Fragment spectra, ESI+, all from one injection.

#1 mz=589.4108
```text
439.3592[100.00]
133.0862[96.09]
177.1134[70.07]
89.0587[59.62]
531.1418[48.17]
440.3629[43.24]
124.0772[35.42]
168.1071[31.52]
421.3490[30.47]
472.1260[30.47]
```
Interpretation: Ion formula C35H57O7+; adduct and structure open. This scan alone may not settle the call. Eluted at 5.0 min.

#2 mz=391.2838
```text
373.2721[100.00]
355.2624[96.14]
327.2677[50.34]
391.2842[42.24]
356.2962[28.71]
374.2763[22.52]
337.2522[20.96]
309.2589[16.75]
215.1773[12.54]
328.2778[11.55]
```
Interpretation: [M+H]+ of C24H38O4; probably 12-Ketolithocholic acid, CC(CCC(=O)O)C1CCC2C3CCC4CC(O)CCC4(C)C3CC(=O)C12C or a near isomer. Class: Steroids and steroid derivatives. (p = 0.79). Eluted at 5.1 min.
Structure candidates for C24H38O4 [M+H]+, most likely first: 12-Ketolithocholic acid, CC(CCC(=O)O)C1CCC2C3CCC4CC(O)CCC4(C)C3CC(=O)C12C: 23%; 3beta-Hydroxy-11-oxo-5beta-cholan-24-oic Acid, CC(CCC(=O)O)C1CCC2C3CCC4CC(O)CCC4(C)C3C(=O)CC12C: 8%; CC(CCC(=O)O)C1CCC2C3CCC4CCCCC4(C)C3C(=O)C(O)C12C: 7%; 7beta-Hydroxy-12-oxo-5beta-cholan-24-oic Acid, CC(CCC(=O)O)C1CCC2C3C(O)CC4CCCCC4(C)C3CC(=O)C12C: 5%; none of these: 57%
Annotated peaks: 391.2842: C24H39O4+ precursor; 373.2721: C24H37O3+ (loss of H2O); 355.2624: C24H35O2+ (loss of 2 H2O); 337.2522: C24H33O+ (loss of 3 H2O); 327.2677: C23H35O+ (loss of CH2O2 + H2O)

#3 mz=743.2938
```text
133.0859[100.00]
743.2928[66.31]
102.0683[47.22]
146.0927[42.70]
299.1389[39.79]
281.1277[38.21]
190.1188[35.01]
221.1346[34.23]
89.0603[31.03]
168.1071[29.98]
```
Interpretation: Tentative composition C39H43N4O11+. This scan alone may not settle the call. (p = 0.69). Eluted at 5.1 min.
Annotated peaks: 743.2928: C39H43N4O11+ precursor; 299.1389: C17H19N2O3+; 281.1277: C17H17N2O2+; 190.1188: C7H16N3O3+; 146.0927: C5H12N3O2+

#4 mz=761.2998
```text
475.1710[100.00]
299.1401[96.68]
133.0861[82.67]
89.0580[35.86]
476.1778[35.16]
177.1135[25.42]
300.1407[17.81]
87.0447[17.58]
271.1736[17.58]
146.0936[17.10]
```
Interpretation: Tentative composition C39H45N4O12+. This scan alone may not settle the call. (p = 0.51). Eluted at 5.1 min.
Structure candidates for C39H44N4O12 [M+H]+, most likely first: Bilirubin glucuronide, C=CC1=C(C)C(=Cc2[nH]c(Cc3[nH]c(C=C4NC(=O)C(C)=C4C=C)c(C)c3CCC(=O)O)c(CCC(=O)OC3OC(C(=O)O)C(O)C(O)C3O)c2C)NC1=O: 9%; mono(glucosyluronic acid)bilirubin, C=CC1=C(C)C(=Cc2[nH]c(Cc3[nH]c(C=C4NC(=O)C(C)=C4C=C)c(C)c3CCC(=O)OC3OC(C(=O)O)C(O)C(O)C3O)c(CCC(=O)O)c2C)NC1=O: 7%; none of these: 84%
Annotated peaks: 476.1778: C23H28N2O9+•; 475.1710: C23H27N2O9+; 299.1401: C20H17N3+•; 87.0447: C4H7O2+

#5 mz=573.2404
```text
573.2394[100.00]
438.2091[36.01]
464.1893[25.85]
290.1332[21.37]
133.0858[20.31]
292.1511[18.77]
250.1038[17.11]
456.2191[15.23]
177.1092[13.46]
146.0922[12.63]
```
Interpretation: Tentative composition C33H34FN2O6+. This scan alone may not settle the call. (p = 0.70). Eluted at 5.1 min.
Annotated peaks: 573.2394: C33H34FN2O6+ precursor; 464.1893: C30H25FN2O2+•; 290.1332: C20H17FN+

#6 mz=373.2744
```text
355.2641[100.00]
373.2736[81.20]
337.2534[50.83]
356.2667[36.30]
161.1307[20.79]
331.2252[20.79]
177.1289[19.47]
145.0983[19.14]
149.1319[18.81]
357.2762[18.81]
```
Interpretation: Tentative composition C24H37O3+. May be an in-source fragment. Eluted at 5.2 min.

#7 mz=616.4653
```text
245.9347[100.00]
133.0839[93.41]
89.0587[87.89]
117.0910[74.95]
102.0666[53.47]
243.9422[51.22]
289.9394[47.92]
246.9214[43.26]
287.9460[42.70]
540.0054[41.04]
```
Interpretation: Tentative composition C30H66NO11+. This scan alone may not settle the call. Some main peaks are unassigned, so the spectrum may be mixed. Eluted at 5.2 min.

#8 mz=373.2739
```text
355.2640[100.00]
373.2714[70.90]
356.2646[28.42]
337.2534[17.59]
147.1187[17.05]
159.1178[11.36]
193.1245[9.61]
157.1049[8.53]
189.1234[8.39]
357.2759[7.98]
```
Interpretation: Ion formula C24H37O3+; adduct and structure open. May be an in-source fragment. Eluted at 5.2 min.

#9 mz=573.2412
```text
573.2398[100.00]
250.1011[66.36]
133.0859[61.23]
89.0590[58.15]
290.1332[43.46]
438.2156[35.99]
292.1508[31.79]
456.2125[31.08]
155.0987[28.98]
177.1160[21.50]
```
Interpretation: Tentative composition C33H34FN2O6+. This scan alone may not settle the call. (p = 0.67). Eluted at 5.2 min.
Annotated peaks: 573.2398: C33H34FN2O6+ precursor; 290.1332: C20H17FN+; 250.1011: C17H13FN+

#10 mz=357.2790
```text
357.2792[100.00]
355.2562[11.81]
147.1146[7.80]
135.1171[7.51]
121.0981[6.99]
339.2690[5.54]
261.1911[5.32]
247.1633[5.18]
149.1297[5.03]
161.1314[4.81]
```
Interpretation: Neutral losses: H2O to 339.2690. By mass alone: 161.1314 C12H17+, 135.1171 C10H15+. Eluted at 5.2 min.

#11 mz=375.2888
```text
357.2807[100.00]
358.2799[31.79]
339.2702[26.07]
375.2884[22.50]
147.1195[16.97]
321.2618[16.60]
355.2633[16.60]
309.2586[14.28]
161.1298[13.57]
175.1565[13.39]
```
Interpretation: Ion formula C24H39O3+; adduct and structure open. Eluted at 5.2 min.

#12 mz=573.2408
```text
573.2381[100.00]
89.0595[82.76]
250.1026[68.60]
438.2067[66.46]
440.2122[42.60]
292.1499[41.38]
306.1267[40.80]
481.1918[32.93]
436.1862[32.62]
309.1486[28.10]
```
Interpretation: Ion C33H34FN2O6+, likely [M+H]+ of C33H33FN2O6; structure open. This scan alone may not settle the call. (p = 0.73). Eluted at 5.2 min.
Structure candidates for C33H33FN2O6 [M+H]+, most likely first: CC(C)c1c(C(=O)Nc2ccccc2)c(-c2ccccc2)c(-c2ccc(F)cc2)n1CCC(O)CC(O)C(=O)C(=O)O: 14%; CC(C)c1c(C(=O)Nc2ccccc2)c(-c2ccccc2)c(-c2ccc(F)cc2)n1CC(O)C(O)CC(=O)CC(=O)O (in silico): 3%; none of these: 83%
Annotated peaks: 573.2381: C33H34FN2O6+ precursor; 440.2122: C30H29FO2+•; 436.1862: C26H28O6+•; 306.1267: C23H16N+; 292.1499: C20H19FN+; 250.1026: C17H13FN+

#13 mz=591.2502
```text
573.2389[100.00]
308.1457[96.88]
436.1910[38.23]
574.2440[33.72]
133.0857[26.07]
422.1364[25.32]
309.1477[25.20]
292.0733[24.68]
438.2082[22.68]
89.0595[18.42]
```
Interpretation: Ion C33H36FN2O7+, likely [M+H]+ of C33H35FN2O7; structure open. (p = 0.72). Eluted at 5.2 min.
Annotated peaks: 573.2389: C33H34FN2O6+ (loss of H2O); 422.1364: C24H22O7+•

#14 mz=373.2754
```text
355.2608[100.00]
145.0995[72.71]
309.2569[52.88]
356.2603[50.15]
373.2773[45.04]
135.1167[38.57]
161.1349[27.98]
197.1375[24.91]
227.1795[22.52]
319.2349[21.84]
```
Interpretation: Ion formula C24H37O3+; adduct and structure open. This scan alone may not settle the call. Some main peaks are unassigned, so the spectrum may be mixed. Eluted at 5.2 min.

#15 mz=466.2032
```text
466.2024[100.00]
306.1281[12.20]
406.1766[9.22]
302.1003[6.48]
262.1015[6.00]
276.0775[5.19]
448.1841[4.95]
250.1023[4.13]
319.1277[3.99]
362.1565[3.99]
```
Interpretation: No confident match or formula. Eluted at 5.3 min.

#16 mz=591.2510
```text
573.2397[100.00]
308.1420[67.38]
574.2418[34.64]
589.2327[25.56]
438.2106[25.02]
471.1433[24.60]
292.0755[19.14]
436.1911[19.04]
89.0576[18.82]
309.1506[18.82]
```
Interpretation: Ion C33H36FN2O7+, likely [M+H]+ of C33H35FN2O7; structure open. (p = 0.72). Eluted at 5.3 min.
Annotated peaks: 573.2397: C33H34FN2O6+ (loss of H2O); 471.1433: C28H23O7+; 438.2106: C29H27FN2O+•; 308.1420: C23H18N+

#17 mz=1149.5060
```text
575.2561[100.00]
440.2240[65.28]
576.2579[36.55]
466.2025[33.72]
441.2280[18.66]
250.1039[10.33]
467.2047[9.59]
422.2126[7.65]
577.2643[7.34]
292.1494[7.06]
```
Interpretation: Tentative composition C66H71F2N4O12+. Some main peaks are unassigned, so the spectrum may be mixed. Eluted at 5.3 min.

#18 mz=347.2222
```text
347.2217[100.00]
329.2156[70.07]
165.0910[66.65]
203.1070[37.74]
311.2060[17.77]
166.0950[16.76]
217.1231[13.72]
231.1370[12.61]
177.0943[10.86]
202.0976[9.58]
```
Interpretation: Ion formula C21H31O4+; adduct and structure open. This scan alone may not settle the call. Eluted at 5.3 min.

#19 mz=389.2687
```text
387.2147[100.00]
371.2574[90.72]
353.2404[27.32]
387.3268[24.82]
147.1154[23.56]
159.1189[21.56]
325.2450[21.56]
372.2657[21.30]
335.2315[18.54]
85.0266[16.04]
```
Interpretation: Ion C24H37O4+, likely [M+H]+ of C24H36O4; structure open. Some main peaks are unassigned, so the spectrum may be mixed. Eluted at 5.3 min.

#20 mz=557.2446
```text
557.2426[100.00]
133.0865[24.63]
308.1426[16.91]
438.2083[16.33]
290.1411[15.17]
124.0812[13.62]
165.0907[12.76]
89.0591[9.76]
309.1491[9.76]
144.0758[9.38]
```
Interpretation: Tentative composition C33H34FN2O5+. (p = 0.56). Eluted at 5.4 min.
Structure candidates for C33H33FN2O5 [M+H]+, most likely first: P-Hydroxyatorvastatin lactone, CC(C)c1c(C(=O)Nc2ccc(O)cc2)c(-c2ccccc2)c(-c2ccc(F)cc2)n1CCC1CC(O)CC(=O)O1: 14%; CC(C)c1c(C(=O)Nc2ccccc2)c(-c2ccccc2)c(-c2ccc(F)cc2)n1CCC(O)CC(=O)CC(=O)O: 4%; none of these: 82%
Annotated peaks: 557.2426: C33H34FN2O5+ precursor; 165.0907: C10H13O2+

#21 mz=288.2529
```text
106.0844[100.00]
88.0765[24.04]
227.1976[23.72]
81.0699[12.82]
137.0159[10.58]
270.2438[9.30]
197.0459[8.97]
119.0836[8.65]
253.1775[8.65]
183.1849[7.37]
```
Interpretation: Ion formula C16H34NO3+; adduct and structure open. This scan alone may not settle the call. Some main peaks are unassigned, so the spectrum may be mixed. Eluted at 5.4 min.

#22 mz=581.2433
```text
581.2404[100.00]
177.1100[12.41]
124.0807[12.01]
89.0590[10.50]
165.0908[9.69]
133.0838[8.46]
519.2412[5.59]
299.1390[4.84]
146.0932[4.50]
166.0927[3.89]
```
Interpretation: By mass alone: 89.0590 C4H9O2+. Eluted at 5.4 min.

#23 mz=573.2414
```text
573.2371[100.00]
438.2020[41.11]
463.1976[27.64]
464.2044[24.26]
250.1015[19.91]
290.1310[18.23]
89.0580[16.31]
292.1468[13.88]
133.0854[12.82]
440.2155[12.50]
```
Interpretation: Not annotated. Eluted at 5.4 min.

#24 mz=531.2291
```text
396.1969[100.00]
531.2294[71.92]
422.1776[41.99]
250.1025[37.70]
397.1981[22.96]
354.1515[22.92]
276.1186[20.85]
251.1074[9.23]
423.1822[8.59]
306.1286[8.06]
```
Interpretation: Tentative composition C31H32FN2O5+. (p = 0.58). Eluted at 5.4 min.
Annotated peaks: 531.2294: C31H32FN2O5+ precursor; 422.1776: C28H23FN2O+•; 396.1969: C24H27FNO3+; 354.1515: C24H19FN2+•; 306.1286: C20H17FNO+; 276.1186: C19H15FN+; 250.1025: C17H13FN+

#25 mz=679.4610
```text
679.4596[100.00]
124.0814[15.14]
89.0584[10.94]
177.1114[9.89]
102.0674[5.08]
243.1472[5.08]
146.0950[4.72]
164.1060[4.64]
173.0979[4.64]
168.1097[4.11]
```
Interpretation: Tentative composition C33H68NaO12+. Another ion of the same compound would help confirm this. Eluted at 5.4 min.

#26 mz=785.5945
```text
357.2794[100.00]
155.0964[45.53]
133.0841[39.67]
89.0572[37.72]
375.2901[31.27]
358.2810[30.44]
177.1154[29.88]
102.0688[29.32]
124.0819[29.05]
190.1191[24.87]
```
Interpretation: Ion formula C48H81O8+; adduct and structure open. This scan alone may not settle the call. Some main peaks are unassigned, so the spectrum may be mixed. Eluted at 5.5 min.

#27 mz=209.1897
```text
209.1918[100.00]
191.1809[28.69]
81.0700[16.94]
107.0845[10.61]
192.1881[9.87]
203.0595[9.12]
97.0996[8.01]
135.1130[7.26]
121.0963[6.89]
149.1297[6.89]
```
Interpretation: By mass alone: 81.0700 C6H9+. Eluted at 5.5 min.

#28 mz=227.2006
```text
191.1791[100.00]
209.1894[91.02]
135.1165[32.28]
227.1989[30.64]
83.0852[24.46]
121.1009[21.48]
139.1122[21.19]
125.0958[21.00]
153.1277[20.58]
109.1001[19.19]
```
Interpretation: [M+H]+ of C14H26O2; a weak lead is delta-Tetradecalactone, CCCCCCCCCC1CCCC(=O)O1 or something close to it. Class: Lactones. (p = 0.51). Eluted at 5.5 min.
Structure candidates for C14H26O2 [M+H]+, most likely first: delta-Tetradecalactone, CCCCCCCCCC1CCCC(=O)O1: 36%; gamma-Tetradecalactone, CCCCCCCCCCC1CCC(=O)O1: 7%; 8-heptyloxocan-2-one, CCCCCCCC1CCCCCC(=O)O1: 4%; none of these: 53%
Annotated peaks: 227.1989: C14H27O2+ precursor; 209.1894: C14H25O+ (loss of H2O); 191.1791: C14H23+ (loss of 2 H2O); 153.1277: C10H17O+ (loss of C4H10O); 139.1122: C9H15O+ (loss of C5H12O); 125.0958: C8H13O+; 121.1009: C9H13+; 109.1001: C8H13+; 83.0852: C6H11+

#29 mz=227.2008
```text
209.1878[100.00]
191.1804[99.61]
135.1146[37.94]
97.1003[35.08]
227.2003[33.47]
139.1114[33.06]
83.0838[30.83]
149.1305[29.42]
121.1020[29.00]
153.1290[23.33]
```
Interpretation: Ion formula C14H27O2+; adduct and structure open. This scan alone may not settle the call. Eluted at 5.5 min.

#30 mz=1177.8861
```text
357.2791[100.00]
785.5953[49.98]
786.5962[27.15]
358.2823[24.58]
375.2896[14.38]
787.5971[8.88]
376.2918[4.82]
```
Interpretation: Tentative composition C71H122N2O9P+. This scan alone may not settle the call. (p = 0.78). Eluted at 5.5 min.
Annotated peaks: 375.2896: C24H39O3+; 357.2791: C24H37O2+

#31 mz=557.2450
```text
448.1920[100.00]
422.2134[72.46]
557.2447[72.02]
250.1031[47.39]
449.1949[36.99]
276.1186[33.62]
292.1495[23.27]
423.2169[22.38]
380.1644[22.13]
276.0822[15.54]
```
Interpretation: [M+H]+ of C33H33FN2O5; a weak lead is O-Hydroxyatorvastatin lactone, CC(C)c1c(C(=O)Nc2ccccc2O)c(-c2ccccc2)c(-c2ccc(F)cc2)n1CCC1CC(O)CC(=O)O1 or something close to it. Class: Pyrroles. (p = 0.51). Eluted at 5.5 min.
Structure candidates for C33H33FN2O5 [M+H]+, most likely first: O-Hydroxyatorvastatin lactone, CC(C)c1c(C(=O)Nc2ccccc2O)c(-c2ccccc2)c(-c2ccc(F)cc2)n1CCC1CC(O)CC(=O)O1: 14%; P-Hydroxyatorvastatin lactone, CC(C)c1c(C(=O)Nc2ccc(O)cc2)c(-c2ccccc2)c(-c2ccc(F)cc2)n1CCC1CC(O)CC(=O)O1: 9%; none of these: 77%
Annotated peaks: 557.2447: C33H34FN2O5+ precursor; 448.1920: C27H27FNO4+; 422.2134: C26H29FNO3+; 292.1495: C20H19FN+; 276.1186: C19H15FN+; 276.0822: C18H11FNO+; 250.1031: C17H13FN+

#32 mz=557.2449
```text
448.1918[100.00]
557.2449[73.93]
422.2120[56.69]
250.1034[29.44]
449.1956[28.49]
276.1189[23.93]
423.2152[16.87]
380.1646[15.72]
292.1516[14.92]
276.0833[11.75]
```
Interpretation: [M+H]+ of C33H33FN2O5; a weak lead is O-Hydroxyatorvastatin lactone, CC(C)c1c(C(=O)Nc2ccccc2O)c(-c2ccccc2)c(-c2ccc(F)cc2)n1CCC1CC(O)CC(=O)O1 or something close to it. Class: Pyrroles. (p = 0.51). Eluted at 5.5 min.
Structure candidates for C33H33FN2O5 [M+H]+, most likely first: O-Hydroxyatorvastatin lactone, CC(C)c1c(C(=O)Nc2ccccc2O)c(-c2ccccc2)c(-c2ccc(F)cc2)n1CCC1CC(O)CC(=O)O1: 14%; P-Hydroxyatorvastatin lactone, CC(C)c1c(C(=O)Nc2ccc(O)cc2)c(-c2ccccc2)c(-c2ccc(F)cc2)n1CCC1CC(O)CC(=O)O1: 9%; none of these: 77%
Annotated peaks: 557.2449: C33H34FN2O5+ precursor; 448.1918: C27H27FNO4+

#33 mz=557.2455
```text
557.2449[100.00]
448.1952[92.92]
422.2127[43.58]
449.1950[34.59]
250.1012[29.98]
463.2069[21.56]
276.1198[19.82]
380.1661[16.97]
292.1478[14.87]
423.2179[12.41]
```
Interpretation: [M+H]+ of C33H33FN2O5; a weak lead is O-Hydroxyatorvastatin lactone, CC(C)c1c(C(=O)Nc2ccccc2O)c(-c2ccccc2)c(-c2ccc(F)cc2)n1CCC1CC(O)CC(=O)O1 or something close to it. Class: Pyrroles. (p = 0.50). Eluted at 5.6 min.
Structure candidates for C33H33FN2O5 [M+H]+, most likely first: O-Hydroxyatorvastatin lactone, CC(C)c1c(C(=O)Nc2ccccc2O)c(-c2ccccc2)c(-c2ccc(F)cc2)n1CCC1CC(O)CC(=O)O1: 14%; P-Hydroxyatorvastatin lactone, CC(C)c1c(C(=O)Nc2ccc(O)cc2)c(-c2ccccc2)c(-c2ccc(F)cc2)n1CCC1CC(O)CC(=O)O1: 9%; none of these: 77%
Annotated peaks: 557.2449: C33H34FN2O5+ precursor; 463.2069: C32H28FO2+ (loss of CH6N2O3); 448.1952: C30H25FN2O+•; 422.2127: C26H29FNO3+; 380.1661: C23H23FNO3+; 292.1478: C20H19FN+; 250.1012: C17H13FN+

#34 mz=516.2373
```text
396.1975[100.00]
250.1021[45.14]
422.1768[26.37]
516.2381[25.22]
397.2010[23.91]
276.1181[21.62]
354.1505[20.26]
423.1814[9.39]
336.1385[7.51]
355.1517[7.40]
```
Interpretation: Ion C31H32FN2O4+, likely [M+H]+ of C31H31FN2O4; structure open. The selected precursor is its M+1 isotope peak. (p = 0.74). Eluted at 5.6 min.

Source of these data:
Organism or sample type: Homo sapiens
Instrument: maXis impact HD
Study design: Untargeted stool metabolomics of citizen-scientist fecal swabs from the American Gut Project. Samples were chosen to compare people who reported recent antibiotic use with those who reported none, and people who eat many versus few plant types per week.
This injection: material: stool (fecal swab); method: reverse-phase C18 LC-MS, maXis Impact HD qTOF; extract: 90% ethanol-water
Title: American Gut Phase 1 - Metabolomics
Repository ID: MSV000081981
